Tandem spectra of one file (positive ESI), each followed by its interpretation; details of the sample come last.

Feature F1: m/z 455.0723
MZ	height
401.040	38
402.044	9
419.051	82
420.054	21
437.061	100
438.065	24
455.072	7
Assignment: Mass differences fit H2O to 437.061, 2 H2O to 419.051, 3 H2O to 401.040. Formula: undetermined. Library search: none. RT 183 s.

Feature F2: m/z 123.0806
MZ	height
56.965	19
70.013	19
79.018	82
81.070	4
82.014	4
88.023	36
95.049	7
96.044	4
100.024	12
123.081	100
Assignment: Ion C8H11O+, likely [M+H]+ of C8H10O; structure open. RT 189 s.

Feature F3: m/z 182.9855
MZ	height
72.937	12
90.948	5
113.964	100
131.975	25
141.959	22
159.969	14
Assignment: Reads as inorganic or metal-containing ion. (p = 0.80). RT 168 s.

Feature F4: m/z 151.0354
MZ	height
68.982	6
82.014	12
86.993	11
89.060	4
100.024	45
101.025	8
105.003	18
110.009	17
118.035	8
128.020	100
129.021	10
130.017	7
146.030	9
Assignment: Reads as magnesium adduct ion (MgC5H7N2O2+). (p = 0.79). RT 170 s.

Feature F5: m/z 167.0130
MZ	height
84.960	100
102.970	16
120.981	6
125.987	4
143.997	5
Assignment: Reads as inorganic or metal-containing ion. (p = 0.80). RT 162 s.

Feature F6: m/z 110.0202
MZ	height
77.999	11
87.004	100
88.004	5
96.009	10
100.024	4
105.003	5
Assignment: Reads as magnesium adduct ion (MgC2H4N3O+). A better scan would help confirm this. (p = 0.89). RT 181 s.

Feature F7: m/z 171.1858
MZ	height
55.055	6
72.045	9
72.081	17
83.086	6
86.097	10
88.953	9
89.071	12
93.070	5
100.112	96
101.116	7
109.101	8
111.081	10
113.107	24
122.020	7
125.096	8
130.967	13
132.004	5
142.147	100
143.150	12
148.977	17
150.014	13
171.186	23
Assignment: Ion C10H23N2+, likely [M+H]+ of C10H22N2; structure open. (p = 0.87). RT 181 s.
Fragment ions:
  55.055 = C4H7+
  72.081 = C4H10N+
  83.086 = C6H11+
  86.097 = C5H12N+
  93.070 = C7H9+
  100.112 = C6H14N+
  113.107 = C6H13N2+
  171.186 = precursor
Possible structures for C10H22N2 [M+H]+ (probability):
  N,N,N',N'-tetraethylethene-1,2-diamine, CCN(C=CN(CC)CC)CC, p=15%
  not listed, p=85%

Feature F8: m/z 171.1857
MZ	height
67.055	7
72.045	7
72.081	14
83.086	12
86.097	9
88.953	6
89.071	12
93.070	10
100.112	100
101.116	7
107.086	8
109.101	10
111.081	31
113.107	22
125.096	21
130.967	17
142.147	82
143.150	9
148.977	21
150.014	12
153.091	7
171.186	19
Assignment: Ion C10H23N2+, likely [M+H]+ of C10H22N2; structure open. (p = 0.82). RT 160 s.
Fragment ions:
  67.055 = C5H7+
  72.081 = C4H10N+
  83.086 = C6H11+
  86.097 = C5H12N+
  93.070 = C7H9+
  100.112 = C6H14N+
  113.107 = C6H13N2+
  171.186 = precursor

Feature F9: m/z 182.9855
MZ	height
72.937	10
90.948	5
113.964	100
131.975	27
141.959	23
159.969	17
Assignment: Reads as inorganic or metal-containing ion. (p = 0.80). RT 157 s.

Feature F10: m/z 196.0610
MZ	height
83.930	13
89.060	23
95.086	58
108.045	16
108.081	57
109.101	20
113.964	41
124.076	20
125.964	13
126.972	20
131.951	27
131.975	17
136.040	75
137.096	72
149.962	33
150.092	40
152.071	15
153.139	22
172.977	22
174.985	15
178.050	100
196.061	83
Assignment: Tentatively N-Acetyl Mesalazine, CC(=O)Nc1ccc(O)c(C(=O)O)c1 (C9H9NO4, [M+H]+). RT 184 s.

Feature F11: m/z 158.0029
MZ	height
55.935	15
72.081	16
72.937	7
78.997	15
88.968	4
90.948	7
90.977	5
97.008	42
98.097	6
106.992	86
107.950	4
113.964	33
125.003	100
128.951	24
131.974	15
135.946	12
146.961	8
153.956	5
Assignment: Formula: undetermined. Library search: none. RT 193 s.

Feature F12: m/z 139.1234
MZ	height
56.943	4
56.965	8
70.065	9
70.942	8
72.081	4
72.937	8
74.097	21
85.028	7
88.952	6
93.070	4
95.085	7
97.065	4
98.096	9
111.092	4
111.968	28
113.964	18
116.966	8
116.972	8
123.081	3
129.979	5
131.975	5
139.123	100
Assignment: Tentative composition C8H15N2+. This spectrum alone may not be enough to confirm it. RT 183 s.

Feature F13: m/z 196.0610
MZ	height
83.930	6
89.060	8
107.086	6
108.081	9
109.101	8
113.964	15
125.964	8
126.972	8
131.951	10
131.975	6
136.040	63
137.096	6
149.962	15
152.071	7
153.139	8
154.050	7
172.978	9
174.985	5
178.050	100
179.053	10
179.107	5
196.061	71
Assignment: Tentatively N-Acetyl Mesalazine, CC(=O)Nc1ccc(O)c(C(=O)O)c1 (C9H9NO4, [M+H]+). Likely class: Benzene and substituted derivatives. (p = 0.52). RT 168 s.
Fragment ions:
  108.081 = C7H10N+
  136.040 = C7H6NO2+
  152.071 = C8H10NO2+
  154.050 = C7H8NO3+
  178.050 = C9H8NO3+
  196.061 = precursor
Possible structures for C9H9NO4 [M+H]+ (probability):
  N-Acetyl Mesalazine, CC(=O)Nc1ccc(O)c(C(=O)O)c1, p=52%
  not listed, p=48%

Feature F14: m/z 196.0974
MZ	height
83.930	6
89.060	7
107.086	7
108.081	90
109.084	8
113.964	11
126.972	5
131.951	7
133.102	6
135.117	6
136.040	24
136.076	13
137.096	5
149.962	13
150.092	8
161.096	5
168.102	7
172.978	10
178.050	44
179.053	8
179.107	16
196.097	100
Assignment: Tentative composition C10H14NO3+. (p = 0.78). RT 175 s.
Fragment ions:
  89.060 = C4H9O2+
  107.086 = C8H11+
  108.081 = C7H10N+
  136.040 = C7H6NO2+
  136.076 = C8H10NO+
  137.096 = C9H13O+
  150.092 = C9H12NO+
  168.102 = C9H14NO2+
  196.097 = precursor
Possible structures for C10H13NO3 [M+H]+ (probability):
  3-(5-formyl-2,4-dimethyl-1H-pyrrol-3-yl)propanoic acid, Cc1[nH]c(C=O)c(C)c1CCC(=O)O, p=13%
  not listed, p=87%

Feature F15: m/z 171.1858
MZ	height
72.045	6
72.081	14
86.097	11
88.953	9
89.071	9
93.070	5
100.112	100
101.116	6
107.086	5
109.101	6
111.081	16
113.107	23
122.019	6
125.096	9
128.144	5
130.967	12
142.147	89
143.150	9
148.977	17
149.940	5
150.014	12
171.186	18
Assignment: Ion C10H23N2+, likely [M+H]+ of C10H22N2; structure open. (p = 0.87). RT 171 s.
Fragment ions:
  72.081 = C4H10N+
  86.097 = C5H12N+
  93.070 = C7H9+
  100.112 = C6H14N+
  113.107 = C6H13N2+
  128.144 = C8H18N+
  171.186 = precursor
Possible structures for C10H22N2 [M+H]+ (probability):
  N,N,N',N'-tetraethylethene-1,2-diamine, CCN(C=CN(CC)CC)CC, p=15%
  not listed, p=85%

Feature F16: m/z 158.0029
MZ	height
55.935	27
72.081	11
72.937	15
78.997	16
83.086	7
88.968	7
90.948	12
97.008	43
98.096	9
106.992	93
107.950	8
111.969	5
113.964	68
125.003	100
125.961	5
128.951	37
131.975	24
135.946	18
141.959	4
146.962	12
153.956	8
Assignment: Reads as inorganic or metal-containing ion. A better scan would help confirm this. (p = 0.78). RT 161 s.

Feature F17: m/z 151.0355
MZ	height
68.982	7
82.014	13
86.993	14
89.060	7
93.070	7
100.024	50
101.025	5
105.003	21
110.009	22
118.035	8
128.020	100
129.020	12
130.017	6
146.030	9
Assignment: Reads as magnesium adduct ion (MgC5H7N2O2+). (p = 0.79). RT 159 s.

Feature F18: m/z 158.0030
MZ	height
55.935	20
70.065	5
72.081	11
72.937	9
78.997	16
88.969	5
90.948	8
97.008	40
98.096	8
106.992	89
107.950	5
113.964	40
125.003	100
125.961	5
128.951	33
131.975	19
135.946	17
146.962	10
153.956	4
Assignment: Formula: undetermined. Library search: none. RT 182 s.

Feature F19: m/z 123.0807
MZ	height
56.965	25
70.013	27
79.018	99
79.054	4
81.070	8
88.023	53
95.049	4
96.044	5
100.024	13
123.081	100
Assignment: Ion C8H11O+, likely [M+H]+ of C8H10O; structure open. RT 179 s.

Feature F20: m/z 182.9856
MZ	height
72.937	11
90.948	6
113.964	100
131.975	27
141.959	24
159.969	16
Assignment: Reads as inorganic or metal-containing ion. (p = 0.80). RT 178 s.

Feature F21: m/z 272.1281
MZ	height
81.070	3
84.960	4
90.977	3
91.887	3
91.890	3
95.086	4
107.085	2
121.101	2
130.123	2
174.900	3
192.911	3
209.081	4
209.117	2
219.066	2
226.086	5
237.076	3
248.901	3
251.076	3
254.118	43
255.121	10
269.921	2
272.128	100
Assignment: Ion C16H18NO3+, likely [M+H]+ of C16H17NO3; structure open. (p = 0.78). RT 164 s.
Fragment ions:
  81.070 = C6H9+
  95.086 = C7H11+
  107.085 = C8H11+
  121.101 = C9H13+
  226.086 = C14H12NO2+
  254.118 = C16H16NO2+
  272.128 = precursor
Possible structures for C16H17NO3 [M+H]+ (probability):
  CCn1cc(C(=O)O)c(=O)c2cc3c(cc21)CCCC3, p=14%
  O=c1oc2c3c4c(cc2cc1CO)CCCN4CCC3, p=6%
  Cc1cc(C)c2c(=O)c(C(=O)O)cn3c2c1CCC3C, p=4%
  not listed, p=76%

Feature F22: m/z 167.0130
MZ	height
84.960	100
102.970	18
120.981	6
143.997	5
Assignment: Reads as inorganic or metal-containing ion. (p = 0.80). RT 185 s.
